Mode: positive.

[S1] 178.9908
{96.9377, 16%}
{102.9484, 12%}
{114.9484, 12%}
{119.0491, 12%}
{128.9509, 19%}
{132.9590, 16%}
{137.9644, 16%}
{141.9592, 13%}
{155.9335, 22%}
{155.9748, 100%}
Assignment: Likely inorganic or metal-containing ion. Estimated probability 0.80. RT 8.1 min.

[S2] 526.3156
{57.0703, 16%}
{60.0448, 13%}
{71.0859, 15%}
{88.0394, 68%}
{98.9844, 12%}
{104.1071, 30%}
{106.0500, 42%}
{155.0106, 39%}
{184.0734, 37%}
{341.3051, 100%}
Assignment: A weak lead: LPS 18:0, C24H48NO9P, [M+H]+. Estimated probability 0.92. RT 8.3 min.
Peaks: 57.0703 C4H9+ | 60.0448 C2H6NO+ | 71.0859 C5H11+ | 88.0394 C3H6NO2+ | 98.9844 H4O4P+ | 104.1071 C5H14NO+ | 106.0500 C3H8NO3+ | 155.0106 C3H8O5P+ | 184.0734 C5H15NO4P+ | 341.3051 C21H41O3+ loss of C3H8NO6P

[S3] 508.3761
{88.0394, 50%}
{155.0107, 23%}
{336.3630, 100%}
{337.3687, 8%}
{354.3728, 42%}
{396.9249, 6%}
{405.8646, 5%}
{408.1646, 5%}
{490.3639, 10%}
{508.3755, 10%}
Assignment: A weak lead: LPE O-21:1, C26H54NO6P, [M+H]+. Estimated probability 0.78. RT 8.0 min.
Peaks: 88.0394 C3H6NO2+ | 155.0107 C3H8O5P+ | 336.3630 C23H46N+ loss of C3H9O6P | 354.3728 C23H48NO+ loss of C3H7O5P | 490.3639 C26H53NO5P+ loss of H2O | 508.3755 C26H55NO6P+ precursor

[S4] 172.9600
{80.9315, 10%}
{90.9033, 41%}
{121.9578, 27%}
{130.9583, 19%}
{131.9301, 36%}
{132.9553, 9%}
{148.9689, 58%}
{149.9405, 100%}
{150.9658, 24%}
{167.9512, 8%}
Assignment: Likely inorganic or metal-containing ion. Estimated probability 0.80. RT 8.1 min.

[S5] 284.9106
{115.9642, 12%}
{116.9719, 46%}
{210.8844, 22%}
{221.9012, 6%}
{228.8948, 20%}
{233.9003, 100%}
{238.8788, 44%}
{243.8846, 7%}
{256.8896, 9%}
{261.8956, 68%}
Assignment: Likely inorganic or metal-containing ion. Estimated probability 0.80. RT 8.0 min.

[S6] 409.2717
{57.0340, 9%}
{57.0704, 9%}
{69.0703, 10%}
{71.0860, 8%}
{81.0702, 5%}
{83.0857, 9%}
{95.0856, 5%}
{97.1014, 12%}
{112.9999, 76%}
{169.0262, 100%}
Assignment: Likely formula C20H41O6P ([M+H]+, ion C20H42O6P+). Estimated probability 0.90. RT 8.1 min.
Possible structures for C20H41O6P [M+H]+ (probability): 19% CCCCCCCCCCCCCCCC1OCC(COP(=O)(O)OC)O1 (in silico) | 81% something else
Peaks: 57.0340 C3H5O+ | 57.0704 C4H9+ | 69.0703 C5H9+ | 71.0860 C5H11+ | 81.0702 C6H9+ | 83.0857 C6H11+ | 95.0856 C7H11+ | 97.1014 C7H13+ | 112.9999 CH6O4P+ | 169.0262 C4H10O5P+

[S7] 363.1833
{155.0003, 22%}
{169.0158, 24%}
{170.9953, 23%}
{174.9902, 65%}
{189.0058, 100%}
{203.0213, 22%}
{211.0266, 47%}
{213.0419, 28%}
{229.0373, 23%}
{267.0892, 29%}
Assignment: Likely metal adduct ion. Estimated probability 0.92. RT 8.1 min.

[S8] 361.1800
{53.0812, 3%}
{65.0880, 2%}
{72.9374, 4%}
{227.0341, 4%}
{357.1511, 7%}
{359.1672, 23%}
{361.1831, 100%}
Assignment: Likely iron adduct ion: FeC18H31N3O+. This scan alone may not settle the call. Estimated probability 0.77. RT 8.1 min.

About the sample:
Sample origin: Mus musculus
Acquired on: Q Exactive
Preparation in this study: Tissue extracted with methanol-water (1:1), sulfadimethoxine internal standard; reverse phase C18 LC-MS/MS on Q Exactive, positive electrospray.
Extract: methanol-water (1:1)
Method: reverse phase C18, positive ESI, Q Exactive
Project: ABX 3D Mouse Plates 1-16
